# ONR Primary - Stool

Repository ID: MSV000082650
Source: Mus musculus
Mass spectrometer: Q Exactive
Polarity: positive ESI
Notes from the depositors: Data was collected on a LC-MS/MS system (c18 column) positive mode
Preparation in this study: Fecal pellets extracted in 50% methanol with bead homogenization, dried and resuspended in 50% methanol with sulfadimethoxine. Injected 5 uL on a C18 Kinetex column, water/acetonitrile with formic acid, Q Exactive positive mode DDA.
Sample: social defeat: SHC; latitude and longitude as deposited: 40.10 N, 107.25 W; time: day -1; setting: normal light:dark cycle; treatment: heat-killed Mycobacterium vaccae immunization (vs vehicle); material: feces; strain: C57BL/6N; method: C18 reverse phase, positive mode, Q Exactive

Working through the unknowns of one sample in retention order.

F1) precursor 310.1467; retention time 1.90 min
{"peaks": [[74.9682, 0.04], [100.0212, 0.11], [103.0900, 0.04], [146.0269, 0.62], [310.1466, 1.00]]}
Best ion formula, uncertain: C16H24NO3S+. This scan alone may not settle the call.
Chance of each structure for C16H23NO3S [M+H]+: CCC(C)(C)c1ccc(OCC2NC(C(=O)O)CS2)cc1, p=0.16; Cc1ccc(C(C)(C)C)c(OCC2NC(C(=O)O)CS2)c1, p=0.05; none of these, p=0.79
Peak formulas, by exact mass: 100.0212 C4H6NS+; 146.0269 C5H8NO2S+; 310.1466 precursor

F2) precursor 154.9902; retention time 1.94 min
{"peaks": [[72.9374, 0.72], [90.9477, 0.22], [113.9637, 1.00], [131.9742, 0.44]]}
Reads as inorganic or metal-containing ion.

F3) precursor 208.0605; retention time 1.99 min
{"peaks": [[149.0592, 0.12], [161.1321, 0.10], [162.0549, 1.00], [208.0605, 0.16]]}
C10H10NO4+; most likely C10H9NO4 as [M+H]+. No structure assigned.
Chance of each structure for C10H9NO4 [M+H]+: 6,8-dihydroxy-3,4-dihydroisoquinoline-3-carboxylic acid, O=C(O)C1Cc2cc(O)cc(O)c2C=N1, p=0.11; JS-1, O=C(O)C1Cc2cc(O)c(O)cc2C=N1, p=0.06; none of these, p=0.83
Peak formulas, by exact mass: 149.0592 C9H9O2+ (loss of CHNO2); 162.0549 C9H8NO2+ (loss of CH2O2); 208.0605 precursor

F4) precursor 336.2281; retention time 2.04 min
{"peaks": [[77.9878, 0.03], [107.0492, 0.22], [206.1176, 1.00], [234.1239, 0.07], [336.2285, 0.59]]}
C18H30N3O3+; most likely C18H29N3O3 as [M+H]+. No structure assigned. This scan alone may not settle the call.
Chance of each structure for C18H29N3O3 [M+H]+: CC(=O)NCCCCNCCCNC(=O)CCc1ccc(O)cc1 (in silico), p=0.20; none of these, p=0.80
Peak formulas, by exact mass: 107.0492 C7H7O+; 206.1176 C12H16NO2+; 234.1239 C12H16N3O2+; 336.2285 precursor

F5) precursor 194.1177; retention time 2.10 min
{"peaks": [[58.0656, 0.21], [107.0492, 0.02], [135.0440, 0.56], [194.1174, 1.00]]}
Tentatively (4-carboxyphenyl)methyl-trimethylazanium, C[N+](C)(C)Cc1ccc(C(=O)O)cc1 (C11H16NO2, [M]+).
Chance of each structure for C11H16NO2 [M]+: (4-carboxyphenyl)methyl-trimethylazanium, C[N+](C)(C)Cc1ccc(C(=O)O)cc1, p=0.58; (3-carboxyphenyl)methyl-trimethylazanium, C[N+](C)(C)Cc1cccc(C(=O)O)c1, p=0.06; none of these, p=0.36
Peak formulas, by exact mass: 58.0656 C3H8N+; 135.0440 C8H7O2+ (loss of C3H9N); 194.1174 precursor

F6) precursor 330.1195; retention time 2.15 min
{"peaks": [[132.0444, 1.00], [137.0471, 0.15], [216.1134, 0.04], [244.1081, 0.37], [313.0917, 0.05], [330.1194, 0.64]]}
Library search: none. No confident formula.

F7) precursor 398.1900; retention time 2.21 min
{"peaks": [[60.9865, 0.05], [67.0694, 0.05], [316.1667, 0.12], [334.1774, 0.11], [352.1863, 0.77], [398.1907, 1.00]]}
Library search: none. Ranked ion formulas (unconfirmed): C18H28N3O7+, score 0.11.

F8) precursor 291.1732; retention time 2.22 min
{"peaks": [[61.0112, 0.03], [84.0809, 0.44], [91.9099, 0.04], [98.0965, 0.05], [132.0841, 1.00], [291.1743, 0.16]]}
C13H27N2O3S+; most likely C13H26N2O3S as [M+H]+. No structure assigned. Likely class: Carboxylic acids and derivatives. This scan alone may not settle the call.
Peak formulas, by exact mass: 84.0809 C5H10N+; 98.0965 C6H12N+; 132.0841 C6H14NS+; 291.1743 precursor

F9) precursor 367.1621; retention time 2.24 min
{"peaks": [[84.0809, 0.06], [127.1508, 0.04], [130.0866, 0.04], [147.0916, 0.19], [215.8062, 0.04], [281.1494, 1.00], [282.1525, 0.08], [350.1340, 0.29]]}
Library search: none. Ranked ion formulas (unconfirmed): C16H23N4O6+, score 0.33. Fragments with one fitting formula: 147.0916 C9H11N2+, 84.0809 C5H10N+.

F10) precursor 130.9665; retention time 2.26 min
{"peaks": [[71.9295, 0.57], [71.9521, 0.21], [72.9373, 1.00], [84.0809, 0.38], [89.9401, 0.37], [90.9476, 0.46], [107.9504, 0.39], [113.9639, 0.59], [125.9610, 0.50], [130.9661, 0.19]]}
Reads as inorganic or metal-containing ion.

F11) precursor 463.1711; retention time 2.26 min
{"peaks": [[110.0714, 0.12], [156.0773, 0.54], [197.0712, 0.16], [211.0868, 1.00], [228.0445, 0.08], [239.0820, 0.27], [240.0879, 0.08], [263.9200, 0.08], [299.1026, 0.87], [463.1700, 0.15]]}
Reads as metal adduct ion.

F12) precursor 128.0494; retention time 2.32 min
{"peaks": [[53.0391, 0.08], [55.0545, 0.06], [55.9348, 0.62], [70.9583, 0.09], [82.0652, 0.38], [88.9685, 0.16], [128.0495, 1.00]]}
Ion formula C9H6N+; adduct and structure open. This ion alone may not settle the call.

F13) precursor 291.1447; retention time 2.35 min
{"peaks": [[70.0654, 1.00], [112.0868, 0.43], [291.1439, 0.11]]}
Best ion formula, uncertain: C14H19N4O3+. This scan alone may not settle the call.
Peak formulas, by exact mass: 70.0654 C4H8N+; 112.0868 C5H10N3+; 291.1439 precursor

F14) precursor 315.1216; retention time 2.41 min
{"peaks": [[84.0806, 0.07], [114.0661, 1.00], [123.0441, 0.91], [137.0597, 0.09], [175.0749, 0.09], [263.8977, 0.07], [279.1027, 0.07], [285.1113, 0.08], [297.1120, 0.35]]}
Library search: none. Ranked ion formulas (unconfirmed): C13H20ClN4O3+, score 0.21. Losses from the precursor: H2O to 297.1120. Fragments with one fitting formula: 123.0441 C7H7O2+, 114.0661 C4H8N3O+, 84.0806 C5H10N+.

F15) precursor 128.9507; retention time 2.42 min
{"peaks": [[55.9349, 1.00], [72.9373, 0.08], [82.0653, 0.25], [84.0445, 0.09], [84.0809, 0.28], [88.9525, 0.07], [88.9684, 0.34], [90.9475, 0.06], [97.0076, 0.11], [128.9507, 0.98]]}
Reads as inorganic or metal-containing ion.

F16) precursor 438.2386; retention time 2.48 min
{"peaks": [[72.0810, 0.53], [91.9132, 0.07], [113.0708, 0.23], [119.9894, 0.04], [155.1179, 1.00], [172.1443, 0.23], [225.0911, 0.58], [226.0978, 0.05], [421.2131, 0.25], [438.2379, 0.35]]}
[M+H]+ of C25H31N3O4, probably Lunarine, O=C1CCC23C=CC(=O)NCCCCNCCCNC(=O)C=Cc4ccc(c2c4)OC3C1.
Chance of each structure for C25H31N3O4 [M+H]+: Lunarine, O=C1CCC23C=CC(=O)NCCCCNCCCNC(=O)C=Cc4ccc(c2c4)OC3C1, p=0.72; O=C1CCC23C=CC(=O)NCCCNCCCCNC(=O)C=Cc4ccc(c2c4)OC3C1, p=0.04; none of these, p=0.24
Peak formulas, by exact mass: 72.0810 C4H10N+; 113.0708 C5H9N2O+; 155.1179 C8H15N2O+; 172.1443 C8H18N3O+; 225.0911 C15H13O2+; 226.0978 C13H12N3O+; 421.2131 C25H29N2O4+ (loss of NH3); 438.2379 precursor

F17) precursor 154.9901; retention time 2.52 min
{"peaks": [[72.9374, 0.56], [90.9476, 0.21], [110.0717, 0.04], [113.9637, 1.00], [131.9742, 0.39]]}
Reads as inorganic or metal-containing ion.

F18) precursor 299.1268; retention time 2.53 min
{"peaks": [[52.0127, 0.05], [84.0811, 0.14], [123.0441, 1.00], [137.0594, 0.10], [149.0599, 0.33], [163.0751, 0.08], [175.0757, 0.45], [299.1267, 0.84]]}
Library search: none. Ranked ion formulas (unconfirmed): C13H20ClN4O2+, score 0.14. Fragments with one fitting formula: 123.0441 C7H7O2+, 84.0811 C5H10N+.

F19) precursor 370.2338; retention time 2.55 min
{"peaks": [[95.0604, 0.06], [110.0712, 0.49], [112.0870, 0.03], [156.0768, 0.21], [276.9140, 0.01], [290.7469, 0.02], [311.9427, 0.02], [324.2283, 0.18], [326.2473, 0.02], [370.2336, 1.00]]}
Best ion formula, uncertain: C18H32N3O5+.
Peak formulas, by exact mass: 95.0604 C5H7N2+; 110.0712 C5H8N3+; 112.0870 C5H10N3+; 156.0768 C6H10N3O2+; 324.2283 C17H30N3O3+ (loss of CH2O2); 370.2336 precursor

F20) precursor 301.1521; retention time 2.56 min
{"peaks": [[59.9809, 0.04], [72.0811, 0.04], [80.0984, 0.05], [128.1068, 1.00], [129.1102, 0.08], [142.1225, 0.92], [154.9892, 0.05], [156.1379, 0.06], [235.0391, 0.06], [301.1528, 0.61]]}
Best ion formula, uncertain: C15H22N2NaO3+. This scan alone may not settle the call.
Chance of each structure for C15H22N2O3 [M+Na]+: H-Leu-Phe-OH, CC(C)CC(N)C(=O)NC(Cc1ccccc1)C(=O)O, p=0.04; H-Ile-Phe, CCC(C)C(N)C(=O)NC(Cc1ccccc1)C(=O)O, p=0.04; Phenylalanylisoleucine, CCC(C)C(NC(=O)C(N)Cc1ccccc1)C(=O)O, p=0.04; none of these, p=0.88
Peak formulas, by exact mass: 72.0811 C4H10N+; 128.1068 C7H14NO+; 142.1225 C8H16NO+; 156.1379 C9H18NO+; 301.1528 precursor

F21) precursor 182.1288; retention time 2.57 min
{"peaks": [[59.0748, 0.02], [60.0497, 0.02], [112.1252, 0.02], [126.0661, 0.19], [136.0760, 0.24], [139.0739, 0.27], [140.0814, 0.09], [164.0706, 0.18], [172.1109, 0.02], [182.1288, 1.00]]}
C9H16N3O+; most likely C9H15N3O as [M+H]+. No structure assigned.
Peak formulas, by exact mass: 126.0661 C5H8N3O+ (loss of C4H8); 136.0760 C8H10NO+ (loss of CH6N2); 139.0739 C6H9N3O+•; 140.0814 C6H10N3O+ (loss of C3H6); 182.1288 precursor

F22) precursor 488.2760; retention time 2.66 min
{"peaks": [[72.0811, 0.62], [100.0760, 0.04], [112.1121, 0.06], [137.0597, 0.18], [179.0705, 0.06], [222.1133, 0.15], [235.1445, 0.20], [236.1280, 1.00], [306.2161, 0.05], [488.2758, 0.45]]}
Best ion formula, uncertain: C26H38N3O6+. This scan alone may not settle the call.
Peak formulas, by exact mass: 72.0811 C4H10N+; 112.1121 C7H14N+; 137.0597 C8H9O2+; 179.0705 C10H11O3+; 222.1133 C12H16NO3+; 235.1445 C13H19N2O2+; 236.1280 C13H18NO3+; 488.2758 precursor

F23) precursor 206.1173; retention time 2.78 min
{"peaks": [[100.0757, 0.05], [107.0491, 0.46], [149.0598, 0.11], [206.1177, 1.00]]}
C12H16NO2+; most likely C12H15NO2 as [M+H]+. No structure assigned.
Chance of each structure: N-cyclopropyl-3-(4-hydroxyphenyl)propanamide, O=C(CCc1ccc(O)cc1)NC1CC1 as [M+H]+, p=0.25; O=C(CCc1ccc(O)cc1)NCCCO as [M+H-H2O]+ (in silico), p=0.03; none of these, p=0.72
Peak formulas, by exact mass: 100.0757 C5H10NO+; 107.0491 C7H7O+ (loss of C5H9NO); 149.0598 C9H9O2+ (loss of C3H7N); 206.1177 precursor

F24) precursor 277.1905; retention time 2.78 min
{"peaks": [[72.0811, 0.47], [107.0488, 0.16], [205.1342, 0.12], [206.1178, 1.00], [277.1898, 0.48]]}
Best ion formula, uncertain: C16H25N2O2+.
Chance of each structure for C16H24N2O2 [M+H]+: O=C(CCc1ccc(O)cc1)NCCCN1CCCC1 (in silico), p=0.14; none of these, p=0.86
Peak formulas, by exact mass: 72.0811 C4H10N+; 107.0488 C7H7O+; 205.1342 C12H17N2O+ (loss of C4H8O); 206.1178 C12H16NO2+ (loss of C4H9N); 277.1898 precursor

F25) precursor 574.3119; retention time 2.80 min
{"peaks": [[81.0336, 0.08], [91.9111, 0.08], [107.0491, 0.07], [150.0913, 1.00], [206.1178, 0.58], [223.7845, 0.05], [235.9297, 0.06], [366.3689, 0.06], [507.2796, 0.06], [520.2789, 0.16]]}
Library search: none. Ranked ion formulas (unconfirmed): C30H44N3O8+, score 0.23. Fragments with one fitting formula: 150.0913 C9H12NO+, 107.0491 C7H7O+, 81.0336 C5H5O+.

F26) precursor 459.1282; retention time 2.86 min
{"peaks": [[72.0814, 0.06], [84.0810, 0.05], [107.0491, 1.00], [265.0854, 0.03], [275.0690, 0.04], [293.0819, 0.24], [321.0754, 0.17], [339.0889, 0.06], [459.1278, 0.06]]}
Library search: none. No confident formula. Fragments with one fitting formula: 107.0491 C7H7O+, 72.0814 C4H10N+.

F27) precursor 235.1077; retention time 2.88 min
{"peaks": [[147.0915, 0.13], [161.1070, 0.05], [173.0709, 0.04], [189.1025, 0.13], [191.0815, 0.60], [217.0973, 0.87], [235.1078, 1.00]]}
Tentatively 4-(2-hydroxyethyl)-6,7-dimethyl-1H-quinoxaline-2,3-dione, Cc1cc2[nH]c(=O)c(=O)n(CCO)c2cc1C (C12H14N2O3, [M+H]+).
Chance of each structure for C12H14N2O3 [M+H]+: 4-(2-hydroxyethyl)-6,7-dimethyl-1H-quinoxaline-2,3-dione, Cc1cc2[nH]c(=O)c(=O)n(CCO)c2cc1C, p=0.56; none of these, p=0.44
Peak formulas, by exact mass: 147.0915 C9H11N2+ (loss of C3H4O3); 161.1070 C10H13N2+ (loss of C2H2O3); 173.0709 C10H9N2O+ (loss of C2H6O2); 189.1025 C11H13N2O+ (loss of CH2O2); 191.0815 C10H11N2O2+ (loss of C2H4O); 217.0973 C12H13N2O2+ (loss of H2O); 235.1078 precursor

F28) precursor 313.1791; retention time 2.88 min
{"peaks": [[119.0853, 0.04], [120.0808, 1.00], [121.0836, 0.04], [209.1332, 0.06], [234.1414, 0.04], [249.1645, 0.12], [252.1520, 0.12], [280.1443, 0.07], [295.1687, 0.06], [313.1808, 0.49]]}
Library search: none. No confident formula. Losses from the precursor: CH2O2 + H2O to 249.1645. Fragments with one fitting formula: 120.0808 C8H10N+. Possible markers: 120.0808 (phenylalanine immonium).

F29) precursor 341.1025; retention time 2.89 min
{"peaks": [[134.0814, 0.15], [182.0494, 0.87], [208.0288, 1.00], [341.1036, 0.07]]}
Best ion formula, uncertain: C19H17O6+. This scan alone may not settle the call. Much of the strong signal is not assigned to this ion.

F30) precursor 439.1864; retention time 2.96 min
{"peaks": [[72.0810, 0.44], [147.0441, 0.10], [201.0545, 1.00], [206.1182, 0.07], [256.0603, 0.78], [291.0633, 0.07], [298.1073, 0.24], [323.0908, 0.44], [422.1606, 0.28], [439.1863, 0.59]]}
C24H27N2O6+; most likely C24H26N2O6 as [M+H]+. No structure assigned.
Peak formulas, by exact mass: 72.0810 C4H10N+; 147.0441 C9H7O2+; 201.0545 C12H9O3+; 206.1182 C12H16NO2+; 256.0603 C14H10NO4+; 298.1073 C17H16NO4+; 323.0908 C19H15O5+; 422.1606 C24H24NO6+ (loss of NH3); 439.1863 precursor

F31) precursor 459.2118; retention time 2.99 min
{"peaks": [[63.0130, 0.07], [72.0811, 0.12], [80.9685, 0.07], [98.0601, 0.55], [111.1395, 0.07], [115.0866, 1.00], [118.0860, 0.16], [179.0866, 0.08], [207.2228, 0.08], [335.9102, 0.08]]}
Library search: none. No confident formula. Fragments with one fitting formula: 118.0860 C5H12NO2+, 115.0866 C5H11N2O+, 98.0601 C5H8NO+, 72.0811 C4H10N+.

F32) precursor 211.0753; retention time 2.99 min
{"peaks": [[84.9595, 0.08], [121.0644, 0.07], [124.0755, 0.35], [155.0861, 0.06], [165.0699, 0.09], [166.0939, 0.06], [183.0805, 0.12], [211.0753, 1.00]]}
Ion formula C14H11O2+; adduct and structure open.

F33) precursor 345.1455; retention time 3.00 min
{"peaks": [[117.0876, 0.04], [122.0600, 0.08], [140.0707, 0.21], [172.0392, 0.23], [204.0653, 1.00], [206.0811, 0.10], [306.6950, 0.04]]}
Best ion formula, uncertain: C18H21N2O5+. May be an in-source fragment.
Peak formulas, by exact mass: 122.0600 C7H8NO+; 140.0707 C7H10NO2+; 172.0392 C10H6NO2+; 204.0653 C11H10NO3+; 206.0811 C11H12NO3+

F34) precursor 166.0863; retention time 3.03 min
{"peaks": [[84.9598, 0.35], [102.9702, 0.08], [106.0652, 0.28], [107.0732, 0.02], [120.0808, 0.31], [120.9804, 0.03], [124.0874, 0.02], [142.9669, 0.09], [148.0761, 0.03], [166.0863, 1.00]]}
C9H12NO2+; most likely C9H11NO2 as [M+H]+. No structure assigned.
Chance of each structure for C9H11NO2 [M+H]+: 3-(4-Aminophenyl)propionic acid, Nc1ccc(CCC(=O)O)cc1, p=0.42; 3-(3-aminophenyl)propanoic acid, Nc1cccc(CCC(=O)O)c1, p=0.03; none of these, p=0.55
Peak formulas, by exact mass: 106.0652 C7H8N+ (loss of C2H4O2); 120.0808 C8H10N+ (loss of CH2O2); 148.0761 C9H10NO+ (loss of H2O); 166.0863 precursor
